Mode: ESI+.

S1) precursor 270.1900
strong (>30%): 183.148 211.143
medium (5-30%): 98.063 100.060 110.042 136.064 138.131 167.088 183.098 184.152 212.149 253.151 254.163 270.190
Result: Tentative composition C12H24N5O2+. This scan alone may not settle the call. It comes off at 1.0 min.
Assigned peaks: 136.064: C7H8N2O+• | 183.148: C10H19N2O+ (loss of C2H5N3O) | 212.149: C9H18N5O+ (loss of C3H6O) | 254.163: C11H20N5O2+ (loss of CH4) | 270.190: precursor
Candidates for C12H23N5O2 [M+H]+, with the chance of each: cyclo(L-Leu-Arg), CC(C)CC1NC(=O)C(CCCNC(=N)N)NC1=O, p=0.25 | CCC(C)C1NC(=O)C(CCCNC(=N)N)NC1=O (in silico), p=0.03 | not listed, p=0.72

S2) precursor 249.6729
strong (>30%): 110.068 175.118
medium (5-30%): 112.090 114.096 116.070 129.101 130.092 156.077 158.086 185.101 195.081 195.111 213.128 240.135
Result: Unassigned. It comes off at 3.0 min.

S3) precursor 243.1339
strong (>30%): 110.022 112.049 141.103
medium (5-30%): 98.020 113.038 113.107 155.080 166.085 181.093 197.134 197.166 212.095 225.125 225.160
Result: Precursor loses H2O to 225.125. Small ions: 141.103 C7H13N2O+, 113.107 C6H13N2+. It comes off at 0.6 min.

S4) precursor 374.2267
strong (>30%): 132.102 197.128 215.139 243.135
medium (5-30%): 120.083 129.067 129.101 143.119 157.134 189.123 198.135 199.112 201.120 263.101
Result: Tentative composition C17H32N3O6+. It comes off at 3.0 min.
Assigned peaks: 129.067: C5H9N2O2+ | 129.101: C6H13N2O+ | 132.102: C6H14NO2+ | 143.119: C7H15N2O+ | 157.134: C8H17N2O+ | 189.123: C8H17N2O3+ | 197.128: C10H17N2O2+ | 199.112: C14H15O+ | 215.139: C10H19N2O3+ | 243.135: C11H19N2O4+

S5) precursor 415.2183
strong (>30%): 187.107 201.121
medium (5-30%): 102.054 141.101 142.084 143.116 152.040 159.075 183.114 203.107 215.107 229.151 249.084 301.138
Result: Small ions: 102.054 C4H8NO2+. It comes off at 2.1 min.

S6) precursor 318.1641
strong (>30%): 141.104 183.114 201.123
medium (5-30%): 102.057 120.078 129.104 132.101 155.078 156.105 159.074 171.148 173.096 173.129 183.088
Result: Likely formula C13H23N3O6 ([M+H]+, ion C13H24N3O6+). This scan alone may not settle the call. It comes off at 0.6 min.
Assigned peaks: 132.101: C6H14NO2+ | 171.148: C9H19N2O+ | 173.096: C12H13O+ | 173.129: C8H17N2O2+ | 183.088: C9H13NO3+• | 201.123: C9H17N2O3+

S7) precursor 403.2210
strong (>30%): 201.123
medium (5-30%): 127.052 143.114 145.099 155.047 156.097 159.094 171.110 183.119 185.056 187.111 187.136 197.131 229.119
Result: Unassigned. It comes off at 2.6 min.

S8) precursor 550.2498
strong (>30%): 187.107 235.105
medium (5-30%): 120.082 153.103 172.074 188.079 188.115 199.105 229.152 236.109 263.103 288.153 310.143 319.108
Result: Likely formula C25H35N5O9 ([M+H]+, ion C25H36N5O9+). This scan alone may not settle the call. It comes off at 2.5 min.
Assigned peaks: 153.103: C8H13N2O+ | 187.107: C8H15N2O3+ | 188.115: C6H14N5O2+ | 199.105: C4H15N4O5+ | 263.103: C13H15N2O4+ | 288.153: C7H22N5O7+ | 310.143: C19H20NO3+
Candidates for C25H35N5O9 [M+H]+, with the chance of each: CC(NC(=O)C1CCCN1C(=O)C(NC(=O)C(Cc1ccccc1)NC(=O)C(N)CC(=O)O)C(C)O)C(=O)O (in silico), p=0.15 | not listed, p=0.85

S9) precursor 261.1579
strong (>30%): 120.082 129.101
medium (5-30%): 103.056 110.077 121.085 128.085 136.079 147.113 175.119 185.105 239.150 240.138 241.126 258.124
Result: Tentative composition C15H21N2O2+. Another ion of the same compound would help confirm this. It comes off at 3.0 min.
Assigned peaks: 120.082: C8H10N+ | 129.101: C6H13N2O+ | 147.113: C6H15N2O2+

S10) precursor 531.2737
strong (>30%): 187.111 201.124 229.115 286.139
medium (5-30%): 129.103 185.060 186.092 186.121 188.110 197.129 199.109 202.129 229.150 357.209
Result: No annotation. It comes off at 2.4 min.

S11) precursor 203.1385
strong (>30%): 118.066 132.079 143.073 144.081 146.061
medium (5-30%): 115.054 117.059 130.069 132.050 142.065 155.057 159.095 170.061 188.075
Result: The ion is C9H19N2O3+. Some main peaks are unassigned, so the spectrum may be mixed. It comes off at 0.9 min.

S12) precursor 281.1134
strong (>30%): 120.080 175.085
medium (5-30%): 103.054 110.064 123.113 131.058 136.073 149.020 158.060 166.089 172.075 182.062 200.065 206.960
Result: Likely Asp-Phe, NC(CC(=O)O)C(=O)NC(Cc1ccccc1)C(=O)O or a close isomer (C13H16N2O5, [M+H]+). It comes off at 1.0 min.
Assigned peaks: 103.054: C8H7+ | 120.080: C8H10N+ | 149.020: C3H5N2O5+ | 158.060: C10H8NO+ | 172.075: C11H10NO+
Candidates for C13H16N2O5 [M+H]+, with the chance of each: Asp-Phe, NC(CC(=O)O)C(=O)NC(Cc1ccccc1)C(=O)O, p=0.90 | not listed, p=0.10

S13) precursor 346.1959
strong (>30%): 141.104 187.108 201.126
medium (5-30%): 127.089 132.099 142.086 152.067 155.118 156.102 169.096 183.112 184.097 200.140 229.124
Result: Tentative composition C15H28N3O6+. This scan alone may not settle the call. It comes off at 2.4 min.
Assigned peaks: 142.086: C7H12NO2+ | 152.067: C3H10N3O4+ | 155.118: C8H15N2O+ | 156.102: C8H14NO2+ | 169.096: C8H13N2O2+ | 183.112: C9H15N2O2+ | 184.097: C9H14NO3+ | 187.108: C8H15N2O3+ | 200.140: C9H18N3O2+ | 201.126: C12H15N3+•
Candidates for C15H27N3O6 [M+H]+, with the chance of each: Val-Asp-Ile, CCC(C)C(NC(=O)C(CC(=O)O)NC(=O)C(N)C(C)C)C(=O)O, p=0.20 | Leu-Asp-Val, CC(C)CC(N)C(=O)NC(CC(=O)O)C(=O)NC(C(=O)O)C(C)C, p=0.08 | Val-Asp-Leu, CC(C)CC(NC(=O)C(CC(=O)O)NC(=O)C(N)C(C)C)C(=O)O, p=0.03 | Ile-Asp-Val, CCC(C)C(N)C(=O)NC(CC(=O)O)C(=O)NC(C(=O)O)C(C)C, p=0.03 | not listed, p=0.66

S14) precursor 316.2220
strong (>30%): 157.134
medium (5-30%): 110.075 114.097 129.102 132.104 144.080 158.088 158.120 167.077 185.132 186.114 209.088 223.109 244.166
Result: Tentative composition C15H30N3O4+. This scan alone may not settle the call. It comes off at 2.9 min.
Assigned peaks: 129.102: C6H13N2O+ | 144.080: C10H10N+ | 157.134: C8H17N2O+ | 185.132: C14H17+ | 186.114: C12H14N2+• | 244.166: C11H22N3O3+ (loss of C4H8O)
Candidates for C15H29N3O4 [M+H]+, with the chance of each: Ala-Leu-Leu, CC(C)CC(NC(=O)C(CC(C)C)NC(=O)C(C)N)C(=O)O, p=0.18 | Ala-Ile-Ile, CCC(C)C(NC(=O)C(NC(=O)C(C)N)C(C)CC)C(=O)O, p=0.07 | Ala-Leu-Ile, CCC(C)C(NC(=O)C(CC(C)C)NC(=O)C(C)N)C(=O)O, p=0.05 | Ala-Ile-Leu, CCC(C)C(NC(=O)C(C)N)C(=O)NC(CC(C)C)C(=O)O, p=0.05 | not listed, p=0.65

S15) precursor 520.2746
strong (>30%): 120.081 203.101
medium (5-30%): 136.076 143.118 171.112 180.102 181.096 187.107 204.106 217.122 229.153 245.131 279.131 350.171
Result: Likely formula C25H37N5O7 ([M+H]+, ion C25H38N5O7+). Likely class: Polypeptides. This scan alone may not settle the call. It comes off at 2.9 min.
Assigned peaks: 120.081: C8H10N+ | 136.076: C8H10NO+ | 143.118: C7H15N2O+ | 171.112: C8H15N2O2+ | 180.102: C10H14NO2+ | 181.096: C9H13N2O2+ | 187.107: C8H15N2O3+ | 217.122: C14H17O2+ | 229.153: C11H21N2O3+ | 245.131: C19H17+ | 279.131: C9H19N4O6+ | 350.171: C17H24N3O5+

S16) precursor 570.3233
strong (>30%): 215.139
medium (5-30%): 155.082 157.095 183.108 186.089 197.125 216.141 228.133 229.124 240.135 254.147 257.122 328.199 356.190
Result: Likely formula C25H43N7O8 ([M+H]+, ion C25H44N7O8+). It comes off at 2.5 min.
Assigned peaks: 155.082: C7H11N2O2+ | 183.108: C4H15N4O4+ | 197.125: C5H17N4O4+ | 215.139: C10H19N2O3+ | 228.133: C10H18N3O3+

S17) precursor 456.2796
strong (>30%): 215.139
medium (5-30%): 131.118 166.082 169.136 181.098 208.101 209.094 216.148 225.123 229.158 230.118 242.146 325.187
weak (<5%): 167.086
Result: Tentative composition C21H38N5O6+. The call may need more than this one scan. It comes off at 2.6 min.
Assigned peaks: 131.118: C6H15N2O+ | 166.082: C4H12N3O4+ | 167.086: C13H11+ | 181.098: C9H13N2O2+ | 215.139: C10H19N2O3+ | 216.148: C13H18N3+ | 225.123: C11H17N2O3+ | 229.158: C16H21O+ | 230.118: C14H16NO2+ | 242.146: C6H20N5O5+ | 325.187: C15H25N4O4+

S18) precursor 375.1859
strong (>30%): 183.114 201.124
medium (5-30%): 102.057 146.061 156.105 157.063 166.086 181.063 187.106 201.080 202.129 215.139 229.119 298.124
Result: Likely formula C15H26N4O7 ([M+H]+, ion C15H27N4O7+). This scan alone may not settle the call. It comes off at 0.7 min.
Assigned peaks: 146.061: C9H8NO+ | 166.086: C9H12NO2+ | 183.114: C9H15N2O2+ | 201.080: C12H11NO2+• | 201.124: C9H17N2O3+ | 215.139: C10H19N2O3+ | 229.119: C10H17N2O4+
Candidates for C15H26N4O7 [M+H]+, with the chance of each: Asp-Ile-Gln, CCC(C)C(NC(=O)C(N)CC(=O)O)C(=O)NC(CCC(N)=O)C(=O)O, p=0.08 | Asp-Leu-Gln, CC(C)CC(NC(=O)C(N)CC(=O)O)C(=O)NC(CCC(N)=O)C(=O)O, p=0.07 | Leu-Asp-Gln, CC(C)CC(N)C(=O)NC(CC(=O)O)C(=O)NC(CCC(N)=O)C(=O)O, p=0.03 | not listed, p=0.82

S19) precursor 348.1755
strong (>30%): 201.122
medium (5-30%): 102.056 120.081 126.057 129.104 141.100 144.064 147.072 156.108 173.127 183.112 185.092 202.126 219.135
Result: Small ions: 120.081 C8H10N+, 102.056 C4H8NO2+. It comes off at 0.6 min.

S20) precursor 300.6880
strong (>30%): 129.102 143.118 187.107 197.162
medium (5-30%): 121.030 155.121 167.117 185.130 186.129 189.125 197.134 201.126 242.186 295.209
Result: No confident match or formula. It comes off at 3.0 min.

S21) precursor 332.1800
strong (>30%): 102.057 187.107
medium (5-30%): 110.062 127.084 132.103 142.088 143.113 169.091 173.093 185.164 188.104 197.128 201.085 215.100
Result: Tentative composition C14H26N3O6+. It comes off at 1.0 min.
Assigned peaks: 132.103: C6H14NO2+ | 173.093: C7H13N2O3+ | 185.164: C10H21N2O+ | 187.107: C8H15N2O3+ | 188.104: C7H14N3O3+ | 197.128: C10H17N2O2+

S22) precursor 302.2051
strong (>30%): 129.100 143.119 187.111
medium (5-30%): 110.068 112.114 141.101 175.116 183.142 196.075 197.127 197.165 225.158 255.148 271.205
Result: Tentative composition C14H28N3O4+. This scan alone may not settle the call. It comes off at 3.0 min.
Assigned peaks: 141.101: C7H13N2O+ | 143.119: C7H15N2O+ | 187.111: C13H15O+ | 197.127: C10H17N2O2+ | 197.165: C11H21N2O+ | 225.158: C12H21N2O2+ (loss of C2H7NO2)
Candidates for C14H27N3O4 [M+H]+, with the chance of each: Val-Ala-Ile, CCC(C)C(NC(=O)C(C)NC(=O)C(N)C(C)C)C(=O)O, p=0.13 | Gly-Ile-Ile, CCC(C)C(NC(=O)C(NC(=O)CN)C(C)CC)C(=O)O, p=0.05 | Gly-Leu-Ile, CCC(C)C(NC(=O)C(CC(C)C)NC(=O)CN)C(=O)O, p=0.03 | not listed, p=0.79

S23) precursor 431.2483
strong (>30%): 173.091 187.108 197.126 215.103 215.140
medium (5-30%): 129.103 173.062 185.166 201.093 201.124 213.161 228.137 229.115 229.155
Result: Small ions: 129.103 C6H13N2O+. It comes off at 2.7 min.

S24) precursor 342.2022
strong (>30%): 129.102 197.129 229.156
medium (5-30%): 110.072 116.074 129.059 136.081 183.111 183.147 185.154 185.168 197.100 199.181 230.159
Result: Tentative composition C16H28N3O5+. Another ion of the same compound would help confirm this. It comes off at 3.0 min.
Assigned peaks: 110.072: C5H8N3+ | 129.102: C6H13N2O+ | 185.154: C11H21O2+ | 197.129: C10H17N2O2+ | 199.181: C11H23N2O+ | 229.156: C11H21N2O3+

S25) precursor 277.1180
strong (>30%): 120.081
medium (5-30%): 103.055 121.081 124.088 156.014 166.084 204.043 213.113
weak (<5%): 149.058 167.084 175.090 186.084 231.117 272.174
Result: Tentative composition C14H17N2O4+. Likely class: Carboxylic acids and derivatives. It comes off at 2.8 min.
Assigned peaks: 103.055: C8H7+ | 120.081: C8H10N+ | 167.084: C13H11+ | 204.043: C11H8O4+•

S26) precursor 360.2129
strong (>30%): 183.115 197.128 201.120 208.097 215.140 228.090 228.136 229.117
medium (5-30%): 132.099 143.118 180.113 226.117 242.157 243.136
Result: Tentative composition C16H30N3O6+. This scan alone may not settle the call. It comes off at 2.6 min.
Assigned peaks: 143.118: C7H15N2O+ | 180.113: C9H14N3O+ | 183.115: C14H15+ | 197.128: C10H17N2O2+ | 215.140: C10H19N2O3+ | 226.117: C10H16N3O3+ | 228.090: C13H12N2O2+• | 229.117: C10H17N2O4+ | 243.136: C14H17N3O+•
Candidates for C16H29N3O6 [M+H]+, with the chance of each: Val-Glu-Ile, CCC(C)C(NC(=O)C(CCC(=O)O)NC(=O)C(N)C(C)C)C(=O)O, p=0.05 | Leu-Glu-Val, CC(C)CC(N)C(=O)NC(CCC(=O)O)C(=O)NC(C(=O)O)C(C)C, p=0.05 | Val-Glu-Leu, CC(C)CC(NC(=O)C(CCC(=O)O)NC(=O)C(N)C(C)C)C(=O)O, p=0.05 | not listed, p=0.85

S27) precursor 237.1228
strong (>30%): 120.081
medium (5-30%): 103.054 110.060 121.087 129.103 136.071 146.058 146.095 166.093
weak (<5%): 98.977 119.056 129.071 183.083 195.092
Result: Likely formula C12H16N2O3 ([M+H]+, ion C12H17N2O3+). This scan alone may not settle the call. It comes off at 0.8 min.
Assigned peaks: 103.054: C8H7+ | 110.060: C6H8NO+ | 120.081: C8H10N+ | 146.095: C10H12N+ (loss of C2H5NO3)
Candidates for C12H16N2O3 [M+H]+, with the chance of each: beta-Ala-Phe, NCCC(=O)NC(Cc1ccccc1)C(=O)O, p=0.13 | 2-(ethylcarbamoylamino)-3-phenylpropanoic acid, CCNC(=O)NC(Cc1ccccc1)C(=O)O, p=0.04 | not listed, p=0.83

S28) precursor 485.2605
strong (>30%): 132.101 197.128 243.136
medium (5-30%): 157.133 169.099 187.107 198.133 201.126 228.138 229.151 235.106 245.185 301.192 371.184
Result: The ion is C22H37N4O8+. This scan alone may not settle the call. It comes off at 2.4 min.
Assigned peaks: 132.101: C6H14NO2+ | 157.133: C8H17N2O+ | 187.107: C8H15N2O3+ | 197.128: C10H17N2O2+ | 228.138: C15H18NO+ | 235.106: C12H15N2O3+ | 245.185: C12H25N2O3+ | 301.192: C18H25N2O2+

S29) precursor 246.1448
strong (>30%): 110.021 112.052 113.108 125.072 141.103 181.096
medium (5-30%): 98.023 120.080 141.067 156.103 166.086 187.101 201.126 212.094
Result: Candidate ion formulas, none certain: C10H20N3O4+ 0.10. Small ions: 156.103 C8H14NO2+, 141.103 C7H13N2O+, 125.072 C6H9N2O+, 120.080 C8H10N+, 113.108 C6H13N2+. It comes off at 0.5 min.

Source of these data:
Source given for the study: animalia
Mass spectrometer: maXis
Preparation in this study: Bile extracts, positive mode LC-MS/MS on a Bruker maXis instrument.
This injection: method: positive mode LC-MS/MS, maXis; material: gallbladder
Project: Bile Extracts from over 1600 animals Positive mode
Tags: Bile Acids, Animals, Bile Salts
